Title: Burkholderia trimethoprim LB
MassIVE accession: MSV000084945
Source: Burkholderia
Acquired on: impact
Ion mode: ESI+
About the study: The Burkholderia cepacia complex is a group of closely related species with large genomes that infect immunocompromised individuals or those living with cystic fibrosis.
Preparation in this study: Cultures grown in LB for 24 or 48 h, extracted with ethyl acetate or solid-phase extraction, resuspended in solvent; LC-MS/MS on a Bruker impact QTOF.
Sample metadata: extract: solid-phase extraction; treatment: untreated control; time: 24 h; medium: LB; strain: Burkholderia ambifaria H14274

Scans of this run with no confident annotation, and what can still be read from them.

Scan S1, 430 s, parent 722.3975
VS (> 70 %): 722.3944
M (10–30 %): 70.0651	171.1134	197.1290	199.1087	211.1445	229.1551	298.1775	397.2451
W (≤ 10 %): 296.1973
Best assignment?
By mass alone: 70.0651 C4H8N+. Possible markers: 70.0651 (proline immonium).

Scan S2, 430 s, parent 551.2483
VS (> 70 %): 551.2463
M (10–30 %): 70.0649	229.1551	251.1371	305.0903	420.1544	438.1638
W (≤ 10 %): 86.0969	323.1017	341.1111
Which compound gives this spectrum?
By mass alone: 86.0969 C5H12N+, 70.0649 C4H8N+. Possible markers: 86.0969 (leucine or isoleucine immonium), 70.0649 (proline immonium). Formula candidates: C27H36N4NaO7+ (100% of fragment height).

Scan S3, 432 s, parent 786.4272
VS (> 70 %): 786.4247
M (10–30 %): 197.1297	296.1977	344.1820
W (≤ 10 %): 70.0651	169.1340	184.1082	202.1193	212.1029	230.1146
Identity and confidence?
By mass alone: 169.1340 C9H17N2O+, 70.0651 C4H8N+. Possible markers: 70.0651 (proline immonium).

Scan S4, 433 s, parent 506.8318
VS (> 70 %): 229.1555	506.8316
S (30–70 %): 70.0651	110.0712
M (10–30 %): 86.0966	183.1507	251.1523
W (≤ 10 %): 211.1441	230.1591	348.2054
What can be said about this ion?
By mass alone: 110.0712 C5H8N3+, 86.0966 C5H12N+, 70.0651 C4H8N+. Possible markers: 110.0712 (histidine immonium), 86.0966 (leucine or isoleucine immonium), 70.0651 (proline immonium).

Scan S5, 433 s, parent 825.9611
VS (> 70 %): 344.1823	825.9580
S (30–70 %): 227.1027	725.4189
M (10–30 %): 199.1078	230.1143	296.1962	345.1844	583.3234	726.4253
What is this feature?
Unassigned.

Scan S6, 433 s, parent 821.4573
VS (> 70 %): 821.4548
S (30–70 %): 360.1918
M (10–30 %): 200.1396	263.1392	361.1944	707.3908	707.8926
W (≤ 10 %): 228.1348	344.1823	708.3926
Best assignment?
No annotation.

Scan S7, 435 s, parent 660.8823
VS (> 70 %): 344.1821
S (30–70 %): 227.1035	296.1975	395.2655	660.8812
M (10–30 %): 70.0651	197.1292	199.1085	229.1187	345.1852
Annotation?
By mass alone: 70.0651 C4H8N+. Possible markers: 70.0651 (proline immonium).

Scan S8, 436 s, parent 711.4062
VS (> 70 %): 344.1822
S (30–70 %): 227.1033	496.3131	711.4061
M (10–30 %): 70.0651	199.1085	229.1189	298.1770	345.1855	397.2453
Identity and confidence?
By mass alone: 70.0651 C4H8N+. Formula candidates: C36H59N2O12+ (97% of fragment height).

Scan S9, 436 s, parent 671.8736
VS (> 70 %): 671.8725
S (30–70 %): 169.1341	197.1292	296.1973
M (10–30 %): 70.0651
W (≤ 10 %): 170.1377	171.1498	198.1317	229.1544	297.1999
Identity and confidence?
By mass alone: 171.1498 C9H19N2O+, 169.1341 C9H17N2O+, 70.0651 C4H8N+. Possible markers: 70.0651 (proline immonium).

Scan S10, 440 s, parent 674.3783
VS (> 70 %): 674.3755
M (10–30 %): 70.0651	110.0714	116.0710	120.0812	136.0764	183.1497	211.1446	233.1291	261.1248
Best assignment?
By mass alone: 136.0764 C8H10NO+, 116.0710 C5H10NO2+, 110.0714 C5H8N3+, 70.0651 C4H8N+. Possible markers: 136.0764 (tyrosine immonium), 110.0714 (histidine immonium), 70.0651 (proline immonium).

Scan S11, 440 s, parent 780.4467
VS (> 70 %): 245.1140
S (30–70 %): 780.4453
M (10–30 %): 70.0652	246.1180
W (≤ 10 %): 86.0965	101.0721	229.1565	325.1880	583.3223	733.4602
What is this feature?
By mass alone: 86.0965 C5H12N+, 70.0652 C4H8N+.

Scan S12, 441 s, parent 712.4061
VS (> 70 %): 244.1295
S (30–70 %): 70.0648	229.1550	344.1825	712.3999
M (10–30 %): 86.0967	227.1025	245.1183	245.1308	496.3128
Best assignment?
By mass alone: 86.0967 C5H12N+, 70.0648 C4H8N+. Possible markers: 86.0967 (leucine or isoleucine immonium), 70.0648 (proline immonium).

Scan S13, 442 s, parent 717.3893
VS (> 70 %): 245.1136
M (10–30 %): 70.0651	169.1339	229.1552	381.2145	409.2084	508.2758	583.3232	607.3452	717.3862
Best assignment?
By mass alone: 169.1339 C9H17N2O+, 70.0651 C4H8N+. Possible markers: 70.0651 (proline immonium).

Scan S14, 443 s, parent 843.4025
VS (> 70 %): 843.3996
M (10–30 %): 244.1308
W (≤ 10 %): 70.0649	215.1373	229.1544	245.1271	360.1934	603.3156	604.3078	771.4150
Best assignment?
By mass alone: 70.0649 C4H8N+. Possible markers: 70.0649 (proline immonium).

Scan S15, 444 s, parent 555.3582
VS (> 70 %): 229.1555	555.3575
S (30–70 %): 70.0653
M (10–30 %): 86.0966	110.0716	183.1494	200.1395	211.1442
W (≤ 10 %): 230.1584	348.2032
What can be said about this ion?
By mass alone: 86.0966 C5H12N+, 70.0653 C4H8N+. Possible markers: 86.0966 (leucine or isoleucine immonium), 70.0653 (proline immonium). Formula candidates: C28H51N4O5S+ (89% of fragment height).

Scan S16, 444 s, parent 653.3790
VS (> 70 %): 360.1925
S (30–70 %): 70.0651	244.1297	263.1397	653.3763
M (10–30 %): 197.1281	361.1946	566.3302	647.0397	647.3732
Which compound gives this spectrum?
By mass alone: 70.0651 C4H8N+. Possible markers: 70.0651 (proline immonium).

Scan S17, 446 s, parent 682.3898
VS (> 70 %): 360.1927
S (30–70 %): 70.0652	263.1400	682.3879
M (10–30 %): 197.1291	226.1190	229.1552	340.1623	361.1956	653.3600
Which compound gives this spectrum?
By mass alone: 70.0652 C4H8N+. Possible markers: 70.0652 (proline immonium).

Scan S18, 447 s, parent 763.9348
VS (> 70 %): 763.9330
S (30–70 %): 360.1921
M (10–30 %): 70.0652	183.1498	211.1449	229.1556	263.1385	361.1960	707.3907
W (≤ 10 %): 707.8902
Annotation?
By mass alone: 70.0652 C4H8N+. Possible markers: 70.0652 (proline immonium).

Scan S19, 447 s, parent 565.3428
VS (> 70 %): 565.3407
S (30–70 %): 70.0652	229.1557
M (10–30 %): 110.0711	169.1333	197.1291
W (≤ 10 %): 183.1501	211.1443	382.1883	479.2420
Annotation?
By mass alone: 110.0711 C5H8N3+, 70.0652 C4H8N+. Possible markers: 110.0711 (histidine immonium), 70.0652 (proline immonium).

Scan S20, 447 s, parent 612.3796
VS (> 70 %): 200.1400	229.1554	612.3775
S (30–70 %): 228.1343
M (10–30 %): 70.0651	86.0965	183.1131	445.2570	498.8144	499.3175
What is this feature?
By mass alone: 86.0965 C5H12N+, 70.0651 C4H8N+. Possible markers: 86.0965 (leucine or isoleucine immonium), 70.0651 (proline immonium).

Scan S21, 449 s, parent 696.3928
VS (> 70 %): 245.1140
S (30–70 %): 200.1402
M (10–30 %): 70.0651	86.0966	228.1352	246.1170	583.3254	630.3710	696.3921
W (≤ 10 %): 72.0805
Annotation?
By mass alone: 86.0966 C5H12N+, 72.0805 C4H10N+, 70.0651 C4H8N+. Possible markers: 70.0651 (proline immonium).

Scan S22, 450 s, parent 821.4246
VS (> 70 %): 821.4189 [C41H57N8O10+ (precursor)]
M (10–30 %): 70.0651 [C4H8N+]	155.0818 [C7H11N2O2+]	183.1493	185.0928 [C8H13N2O3+]	244.1302	337.2235	360.1941 [C20H22N7+]	429.2152	818.9960
Identity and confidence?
Tentative composition C41H57N8O10+. (p = 0.61)

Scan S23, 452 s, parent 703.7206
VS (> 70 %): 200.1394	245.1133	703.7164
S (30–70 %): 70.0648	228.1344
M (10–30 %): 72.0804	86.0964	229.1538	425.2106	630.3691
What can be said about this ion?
By mass alone: 86.0964 C5H12N+, 72.0804 C4H10N+, 70.0648 C4H8N+. Possible markers: 86.0964 (leucine or isoleucine immonium), 70.0648 (proline immonium).

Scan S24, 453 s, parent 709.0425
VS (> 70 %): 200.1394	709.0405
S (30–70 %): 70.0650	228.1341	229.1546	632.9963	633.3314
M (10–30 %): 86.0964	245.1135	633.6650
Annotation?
By mass alone: 86.0964 C5H12N+, 70.0650 C4H8N+. Possible markers: 86.0964 (leucine or isoleucine immonium), 70.0650 (proline immonium).

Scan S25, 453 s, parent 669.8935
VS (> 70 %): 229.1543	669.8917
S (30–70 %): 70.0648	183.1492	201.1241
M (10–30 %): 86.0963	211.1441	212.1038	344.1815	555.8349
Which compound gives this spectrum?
By mass alone: 86.0963 C5H12N+, 70.0648 C4H8N+. Possible markers: 86.0963 (leucine or isoleucine immonium), 70.0648 (proline immonium).

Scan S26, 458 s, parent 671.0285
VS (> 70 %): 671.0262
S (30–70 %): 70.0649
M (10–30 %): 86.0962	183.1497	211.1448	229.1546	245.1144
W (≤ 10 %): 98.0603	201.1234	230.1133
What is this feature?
By mass alone: 98.0603 C5H8NO+, 86.0962 C5H12N+, 70.0649 C4H8N+. Possible markers: 86.0962 (leucine or isoleucine immonium), 70.0649 (proline immonium).

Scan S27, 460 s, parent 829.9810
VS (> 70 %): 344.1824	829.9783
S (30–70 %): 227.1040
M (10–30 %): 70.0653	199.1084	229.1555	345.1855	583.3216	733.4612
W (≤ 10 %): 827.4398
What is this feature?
By mass alone: 70.0653 C4H8N+. Possible markers: 70.0653 (proline immonium).

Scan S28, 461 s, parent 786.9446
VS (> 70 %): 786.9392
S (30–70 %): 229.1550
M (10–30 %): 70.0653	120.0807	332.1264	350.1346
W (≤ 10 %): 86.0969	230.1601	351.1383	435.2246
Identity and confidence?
By mass alone: 86.0969 C5H12N+, 70.0653 C4H8N+. Possible markers: 70.0653 (proline immonium).

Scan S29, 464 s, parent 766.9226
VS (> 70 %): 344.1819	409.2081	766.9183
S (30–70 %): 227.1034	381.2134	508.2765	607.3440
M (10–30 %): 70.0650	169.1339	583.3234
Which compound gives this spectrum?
By mass alone: 169.1339 C9H17N2O+, 70.0650 C4H8N+. Possible markers: 70.0650 (proline immonium).

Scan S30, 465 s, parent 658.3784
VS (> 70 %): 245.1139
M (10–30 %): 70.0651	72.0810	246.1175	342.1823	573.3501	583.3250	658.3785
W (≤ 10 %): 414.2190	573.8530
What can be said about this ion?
By mass alone: 72.0810 C4H10N+, 70.0651 C4H8N+. Possible markers: 70.0651 (proline immonium).

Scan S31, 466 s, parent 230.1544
VS (> 70 %): 230.1543 [C15H20NO+ (precursor)]
S (30–70 %): 173.0838 [C11H11NO+•]
M (10–30 %): 144.0812 [C10H10N+ (C5H10O lost)]
W (≤ 10 %): 130.0652 [C9H8N+ (C6H12O lost)]	145.0871	172.0766	174.0875	186.0915 [C12H12NO+ (C3H8 lost)]	187.0977
Best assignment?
[M+H]+ of C15H19NO; best candidate, uncertain: 3-Methyl-2-pentyl-1H-quinolin-4-one, CCCCCc1[nH]c2ccccc2c(=O)c1C. Likely class: Quinolines and derivatives. (p = 0.62).
Structure candidates for C15H19NO [M+H]+, most likely first: 3-Methyl-2-pentyl-1H-quinolin-4-one, CCCCCc1[nH]c2ccccc2c(=O)c1C: 62% | 1-Methyl-2-pentyl-4(1H)-quinolinone, CCCCCc1cc(=O)c2ccccc2n1C: 4% | 2-methyl-3-pentyl-1H-quinolin-4-one, CCCCCc1c(C)[nH]c2ccccc2c1=O: 4% | something else: 30%

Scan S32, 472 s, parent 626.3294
VS (> 70 %): 273.1349
S (30–70 %): 183.1495	301.1297	326.2077	511.2662 [C26H35N6O5+ (C5H9NO2 lost)]
M (10–30 %): 70.0651 [C4H8N+]	116.0710 [C5H10NO2+]	211.1447 [C11H19N2O2+]	398.1829 [C20H24N5O4+]	626.3281 [C31H44N7O7+ (precursor)]
Identity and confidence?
C31H44N7O7+; most likely C31H43N7O7 as [M+H]+. No structure assigned. (p = 0.82)

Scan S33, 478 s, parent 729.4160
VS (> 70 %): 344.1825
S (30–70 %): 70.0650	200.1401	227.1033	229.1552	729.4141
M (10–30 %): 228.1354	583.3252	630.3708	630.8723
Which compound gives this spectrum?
By mass alone: 70.0650 C4H8N+. Possible markers: 70.0650 (proline immonium).

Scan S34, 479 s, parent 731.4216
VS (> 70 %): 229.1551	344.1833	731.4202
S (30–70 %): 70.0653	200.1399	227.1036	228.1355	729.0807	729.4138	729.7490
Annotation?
By mass alone: 70.0653 C4H8N+. Possible markers: 70.0653 (proline immonium).
